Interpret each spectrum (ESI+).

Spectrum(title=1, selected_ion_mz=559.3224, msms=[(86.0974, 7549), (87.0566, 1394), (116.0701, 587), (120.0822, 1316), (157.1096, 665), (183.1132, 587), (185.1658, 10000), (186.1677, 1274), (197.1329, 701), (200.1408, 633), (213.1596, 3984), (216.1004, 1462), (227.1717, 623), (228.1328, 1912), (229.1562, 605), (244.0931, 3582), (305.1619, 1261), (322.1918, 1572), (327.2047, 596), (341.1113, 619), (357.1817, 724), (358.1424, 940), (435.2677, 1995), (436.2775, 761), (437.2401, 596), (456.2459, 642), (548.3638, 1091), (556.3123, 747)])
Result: Low-mass fragments fit 120.0822 C8H10N+, 116.0701 C5H10NO2+, 87.0566 C3H7N2O+, 86.0974 C5H12N+. Often a marker: 86.0974 (leucine or isoleucine immonium); isomers are possible. No formula scored well. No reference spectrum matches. Observed at 2.8 min.

Spectrum(title=2, selected_ion_mz=303.1368, msms=[(84.0440, 5454, "C4H6NO+"), (84.0810, 1868, "C5H10N+"), (86.0975, 10000, "C5H12N+"), (102.0550, 2338, "C4H8NO2+"), (120.0785, 1177), (126.0404, 1059), (130.0501, 4075, "C5H8NO3+"), (142.0864, 823, "C7H12NO2+"), (142.1199, 868), (143.0793, 1044), (143.1195, 1897, "C7H15N2O+"), (144.0545, 1044), (148.0616, 3882, "C5H10NO4+"), (149.0744, 941, "C5H13N2OS+"), (154.0159, 1294), (154.1227, 2676, "C9H16NO+"), (155.1277, 1030), (160.0544, 823), (161.1159, 823), (172.0449, 1721), (172.0972, 5278, "C8H14NO3+"), (190.0534, 9839, "C7H12NO3S+"), (190.1098, 4543, "C11H14N2O+•"), (191.0561, 1794), (194.0785, 1103), (209.1303, 809, "C11H17N2O2+ (C2H6O2S lost)"), (217.1471, 868), (275.1298, 823)])
Result: Best ion formula, uncertain: C13H23N2O4S+. Observed at 2.6 min.

Spectrum(title=3, selected_ion_mz=362.2085, msms=[(82.0650, 991, "C5H8N+"), (84.0447, 1365, "C4H6NO+"), (85.0881, 1107), (86.0582, 1322), (86.0978, 4426, "C5H12N+"), (96.0459, 1853, "C5H6NO+"), (104.0549, 1624), (116.0728, 1407), (120.0811, 10000, "C8H10N+"), (129.1005, 1178), (130.0674, 1078), (141.1029, 1250, "C7H13N2O+"), (143.0824, 991, "C6H11N2O2+"), (144.0800, 1063), (152.0537, 1092), (169.1360, 5117), (183.1512, 1681, "C10H19N2O+"), (190.1582, 1221), (212.1192, 1020, "C13H14N3+"), (213.1213, 1049), (215.1422, 2729, "C13H17N3+•"), (217.1351, 1235, "C13H17N2O+"), (229.1556, 1724, "C11H21N2O3+"), (247.1334, 1910, "C15H19O3+"), (249.0853, 1135), (263.1377, 3765), (264.1381, 1135), (316.1515, 1135)])
Result: Composition C19H28N3O4+; not identified further. A better scan would help confirm this. Observed at 2.6 min.

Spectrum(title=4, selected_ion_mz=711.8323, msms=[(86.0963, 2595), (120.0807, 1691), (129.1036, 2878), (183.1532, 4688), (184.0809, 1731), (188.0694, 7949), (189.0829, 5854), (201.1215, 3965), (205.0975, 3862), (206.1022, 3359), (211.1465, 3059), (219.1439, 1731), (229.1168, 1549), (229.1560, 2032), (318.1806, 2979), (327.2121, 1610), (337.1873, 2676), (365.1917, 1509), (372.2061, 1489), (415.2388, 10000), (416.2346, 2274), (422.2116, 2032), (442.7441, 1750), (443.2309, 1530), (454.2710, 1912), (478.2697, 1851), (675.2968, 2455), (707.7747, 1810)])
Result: Low-mass fragments fit 129.1036 C6H13N2O+, 120.0807 C8H10N+, 86.0963 C5H12N+. Often a marker: 120.0807 (phenylalanine immonium), 86.0963 (leucine or isoleucine immonium); isomers are possible. No formula scored well. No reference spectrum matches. Observed at 2.7 min.

Spectrum(title=5, selected_ion_mz=603.3133, msms=[(84.0465, 1016), (86.0622, 737), (86.0980, 923), (110.0711, 637, "C5H8N3+"), (120.0814, 1215, "C8H10N+"), (127.0855, 976), (143.0826, 1248, "C6H11N2O2+"), (143.1196, 870, "C7H15N2O+"), (155.0802, 837), (157.0990, 684), (159.0907, 909), (169.1353, 578, "C9H17N2O+"), (171.0765, 2471, "C7H11N2O3+"), (173.1303, 584, "C8H17N2O2+"), (181.0611, 618, "C8H9N2O3+"), (183.1488, 584), (186.0963, 591), (217.1318, 883), (253.0935, 611), (262.1269, 677), (263.1392, 10000, "C14H19N2O3+"), (264.1405, 1759), (272.1733, 578, "C11H22N5O3+"), (300.1555, 717, "C13H22N3O5+"), (320.1592, 3904), (417.2124, 584), (433.2076, 4521), (434.2091, 1361)])
Result: Best ion formula, uncertain: C29H43N6O8+. Observed at 2.6 min.

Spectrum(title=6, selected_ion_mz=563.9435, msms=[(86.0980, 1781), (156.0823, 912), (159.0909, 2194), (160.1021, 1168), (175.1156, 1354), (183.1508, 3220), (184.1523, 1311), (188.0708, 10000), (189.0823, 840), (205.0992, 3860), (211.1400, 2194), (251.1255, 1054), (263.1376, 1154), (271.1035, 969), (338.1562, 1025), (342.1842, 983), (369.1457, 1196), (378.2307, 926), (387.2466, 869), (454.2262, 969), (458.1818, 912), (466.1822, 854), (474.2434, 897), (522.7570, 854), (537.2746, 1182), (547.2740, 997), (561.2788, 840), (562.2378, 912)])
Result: Low-mass fragments fit 156.0823 C11H10N+, 86.0980 C5H12N+. Often a marker: 86.0980 (leucine or isoleucine immonium); isomers are possible. No formula scored well. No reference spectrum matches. Observed at 2.7 min.

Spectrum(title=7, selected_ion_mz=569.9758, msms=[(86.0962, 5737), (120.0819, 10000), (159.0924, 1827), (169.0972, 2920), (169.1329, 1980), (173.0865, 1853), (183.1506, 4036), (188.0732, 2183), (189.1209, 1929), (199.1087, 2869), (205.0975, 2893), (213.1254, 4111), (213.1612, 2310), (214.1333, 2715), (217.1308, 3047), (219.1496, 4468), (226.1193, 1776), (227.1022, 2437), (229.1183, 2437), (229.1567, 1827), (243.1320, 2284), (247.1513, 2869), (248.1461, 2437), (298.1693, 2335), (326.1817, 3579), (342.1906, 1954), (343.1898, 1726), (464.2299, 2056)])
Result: Low-mass fragments fit 159.0924 C10H11N2+, 120.0819 C8H10N+, 86.0962 C5H12N+. Often a marker: 159.0924 (tryptophan immonium), 120.0819 (phenylalanine immonium), 86.0962 (leucine or isoleucine immonium); isomers are possible. No formula scored well. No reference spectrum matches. Observed at 2.7 min.

Spectrum(title=8, selected_ion_mz=166.0870, msms=[(80.0590, 577), (84.9624, 1571), (86.0254, 845), (92.0563, 577), (94.0298, 523, "C5H4NO+ (C4H8O lost)"), (95.0470, 483), (101.9486, 550), (103.0555, 3784, "C8H7+ (CH5NO2 lost)"), (104.0609, 1194), (107.0523, 1181), (107.0847, 550), (112.9941, 550), (118.0415, 470), (118.0715, 712), (119.0720, 456), (120.0819, 10000, "C8H10N+ phenylalanine immonium"), (121.0828, 510), (139.0878, 537), (141.0203, 631)])
Result: [M+H]+ of C9H11NO2, probably Phenylalanine, NC(Cc1ccccc1)C(=O)O. Class: Carboxylic acids and derivatives. A better scan would help confirm this. Observed at 2.7 min.
Possible structures for C9H11NO2 [M+H]+ (probability): Phenylalanine, NC(Cc1ccccc1)C(=O)O: 0.83; other: 0.17

Spectrum(title=9, selected_ion_mz=376.2239, msms=[(84.0452, 688, "C4H6NO+"), (86.0979, 3083, "C5H12N+"), (98.0642, 938), (110.0701, 908), (120.0824, 5581, "C8H10N+"), (121.0659, 509, "C8H9O+"), (128.0721, 619, "C6H10NO2+"), (159.0961, 828), (166.0879, 778, "C9H12NO2+"), (181.0974, 1018, "C9H13N2O2+"), (183.1501, 2086, "C10H19N2O+"), (198.0906, 968), (217.1380, 1398), (229.1563, 2175, "C11H21N2O3+"), (245.1386, 729), (249.0935, 519), (263.1395, 10000, "C14H19N2O3+"), (270.1581, 629), (276.0008, 499), (279.1702, 1098, "C15H23N2O3+ (C5H7NO lost)"), (285.1035, 589), (295.0975, 1058), (298.1200, 539), (329.1207, 718), (331.1178, 1108), (332.1221, 619), (332.6553, 499), (376.2184, 768)])
Result: Best ion formula, uncertain: C20H30N3O4+. Observed at 2.7 min.
Possible structures for C20H29N3O4 [M+H]+ (probability): Leu-Pro-Phe, CC(C)CC(N)C(=O)N1CCCC1C(=O)NC(Cc1ccccc1)C(=O)O: 0.15; Phe-Pro-Ile, CCC(C)C(NC(=O)C1CCCN1C(=O)C(N)Cc1ccccc1)C(=O)O: 0.09; Ile-Pro-Phe, CCC(C)C(N)C(=O)N1CCCC1C(=O)NC(Cc1ccccc1)C(=O)O: 0.09; Ile-Phe-Pro, CCC(C)C(N)C(=O)NC(Cc1ccccc1)C(=O)N1CCCC1C(=O)O: 0.07; CC(C)CC(N)C(=O)N1CCC(C(=O)NC(C(=O)O)c2ccccc2)CC1: 0.06; other: 0.54

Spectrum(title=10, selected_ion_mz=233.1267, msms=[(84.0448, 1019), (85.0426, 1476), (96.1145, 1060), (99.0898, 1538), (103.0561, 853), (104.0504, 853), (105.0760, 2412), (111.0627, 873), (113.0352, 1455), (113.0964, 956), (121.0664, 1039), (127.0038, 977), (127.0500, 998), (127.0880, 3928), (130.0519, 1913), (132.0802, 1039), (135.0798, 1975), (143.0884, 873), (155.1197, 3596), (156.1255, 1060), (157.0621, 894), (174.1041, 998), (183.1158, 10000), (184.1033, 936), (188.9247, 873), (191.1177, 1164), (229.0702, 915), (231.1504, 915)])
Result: Best ion formula, uncertain: C11H18N2NaO2+. This ion alone may not settle the call. Observed at 2.7 min.

Spectrum(title=11, selected_ion_mz=261.1234, msms=[(86.0604, 2688, "C4H8NO+"), (86.0953, 1542), (87.0637, 764), (91.0568, 2006), (96.0461, 996), (103.0560, 1732), (107.0482, 1951), (110.0969, 709, "C7H12N+"), (114.0534, 1146), (120.0814, 10000, "C8H10N+"), (131.0525, 791), (136.0768, 4788, "C8H10NO+"), (138.0387, 791), (146.0601, 737, "C9H8NO+"), (147.0697, 1283), (147.1045, 709), (148.0292, 750), (160.1105, 2114), (170.0664, 2988), (170.0998, 1692), (175.0797, 1091), (187.1204, 1515), (190.1231, 1091, "C12H16NO+ (C2HNO2 lost)"), (200.0780, 846), (215.1193, 2264, "C13H15N2O+ (CH2O2 lost)"), (233.1414, 764), (259.0570, 696), (261.1273, 3030, "C14H17N2O3+ (precursor)")])
Result: Ion C14H17N2O3+, likely [M+H]+ of C14H16N2O3; structure open. Observed at 2.5 min.
Possible structures for C14H16N2O3 [M+H]+ (probability): cyclo(Phe-4-Hyp), O=C1C(Cc2ccccc2)N=C(O)C2CC(O)CN12: 0.07; cyclo(-L-Phe-D-6-Hyp), O=C1C(Cc2ccccc2)N=C(O)C2(O)CCCN12: 0.06; 3S-hydroxylcyclo(S-Pro-S-Phe), O=C1NC(Cc2ccccc2)C(=O)N2C(O)CCC12: 0.04; other: 0.83

Spectrum(title=12, selected_ion_mz=586.3205, msms=[(84.0822, 1010, "C5H10N+"), (86.0606, 1591, "C4H8NO+"), (86.0978, 1389, "C5H12N+"), (120.0803, 804, "C8H10N+"), (127.0861, 1066), (129.1038, 1350, "C6H13N2O+"), (143.0822, 2168, "C6H11N2O2+"), (143.1176, 1008, "C7H15N2O+"), (147.0771, 1050, "C5H11N2O3+"), (155.0828, 1189, "C7H11N2O2+"), (171.0774, 10000, "C7H11N2O3+"), (172.0798, 775), (188.1023, 1266), (226.1210, 1123), (228.1031, 804, "C14H14NO2+"), (229.1548, 4478, "C11H21N2O3+"), (242.1518, 4272, "C11H20N3O3+"), (243.1529, 941), (270.1446, 5991), (286.1767, 991), (313.1871, 1279), (341.1847, 2573, "C15H25N4O5+"), (399.2268, 2578), (400.2229, 792), (412.2534, 1254), (416.2147, 4849), (417.2151, 1456), (440.2536, 765, "C20H34N5O6+")])
Result: Ion C25H44N7O9+, likely [M+H]+ of C25H43N7O9; structure open. Observed at 2.4 min.

Spectrum(title=13, selected_ion_mz=342.2394, msms=[(84.0447, 958, "C4H6NO+"), (84.0817, 423, "C5H10N+"), (86.0969, 4705, "C5H12N+"), (91.0567, 416), (110.0715, 916, "C5H8N3+"), (129.1014, 645), (131.0510, 930), (138.0519, 403), (140.1115, 534), (153.1415, 416), (180.0802, 410), (181.0988, 2026, "C9H13N2O2+"), (183.1496, 3936, "C10H19N2O+"), (198.1109, 430), (201.1201, 569), (209.0933, 583), (211.1348, 534, "C12H19O3+"), (224.0678, 403), (229.1553, 10000, "C11H21N2O3+"), (230.1589, 1354), (251.0978, 403), (258.1107, 410), (298.1793, 403, "C14H24N3O4+ (C3H8 lost)"), (324.1085, 444)])
Result: Ion C17H32N3O4+, likely [M+H]+ of C17H31N3O4; structure open. Class: Carboxylic acids and derivatives. Observed at 2.6 min.
Possible structures for C17H31N3O4 [M+H]+ (probability): diprotin A, CCC(C)C(N)C(=O)N1CCCC1C(=O)NC(C(=O)O)C(C)CC: 0.20; other: 0.80

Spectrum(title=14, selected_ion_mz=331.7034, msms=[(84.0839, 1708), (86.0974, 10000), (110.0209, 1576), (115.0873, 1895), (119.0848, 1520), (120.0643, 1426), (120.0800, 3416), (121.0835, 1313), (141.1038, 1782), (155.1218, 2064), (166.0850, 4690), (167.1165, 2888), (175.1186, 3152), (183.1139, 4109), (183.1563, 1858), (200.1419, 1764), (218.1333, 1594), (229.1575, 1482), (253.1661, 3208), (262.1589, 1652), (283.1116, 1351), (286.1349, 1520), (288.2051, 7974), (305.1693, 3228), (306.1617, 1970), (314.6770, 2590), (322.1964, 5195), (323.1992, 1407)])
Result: Mass differences fit NH3 to 314.6770. Low-mass fragments fit 115.0873 C5H11N2O+, 86.0974 C5H12N+. Often a marker: 86.0974 (leucine or isoleucine immonium); isomers are possible. No formula scored well. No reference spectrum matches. Observed at 2.6 min.

Spectrum(title=15, selected_ion_mz=400.2433, msms=[(86.0970, 4421, "C5H12N+"), (105.0706, 954, "C8H9+"), (112.1136, 1174, "C7H14N+"), (127.0876, 1284, "C6H11N2O+"), (129.1023, 972, "C6H13N2O+"), (148.0605, 1615, "C5H10NO4+"), (156.1049, 1302), (171.1147, 917, "C8H15N2O2+"), (172.0948, 1467), (183.1487, 10000, "C10H19N2O+"), (184.1580, 1394), (185.1063, 1046), (191.1122, 954), (198.1248, 1248, "C9H16N3O2+"), (202.0168, 1027), (229.1503, 2275), (247.1664, 1027, "C11H23N2O4+"), (255.1505, 1027, "C16H19N2O+"), (258.1099, 936, "C10H16N3O5+"), (270.3151, 991), (274.0807, 1064), (286.1466, 1578, "C17H20NO3+"), (298.1368, 1302), (301.1340, 1027), (303.1880, 1193), (337.1977, 899), (370.1742, 972), (376.1659, 1009)])
Result: Best ion formula, uncertain: C19H34N3O6+. A better scan would help confirm this. Observed at 2.7 min.
Possible structures for C19H33N3O6 [M+H]+ (probability): COC(=O)CNC(=O)C(CC(C)C)NC(=O)C1CCCN1C(=O)OC(C)(C)C: 0.15; other: 0.85

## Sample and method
Sample origin: Enterococcus faecium
Acquired on: maXis
Study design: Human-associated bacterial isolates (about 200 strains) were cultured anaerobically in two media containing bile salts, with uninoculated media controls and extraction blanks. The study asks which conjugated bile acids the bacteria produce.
Time: 72 h anaerobic incubation
Extract: methanol
Strain: Enterococcus faecium ERV102
Material: bacterial culture
Medium: fecal culture medium with bile salts
Method: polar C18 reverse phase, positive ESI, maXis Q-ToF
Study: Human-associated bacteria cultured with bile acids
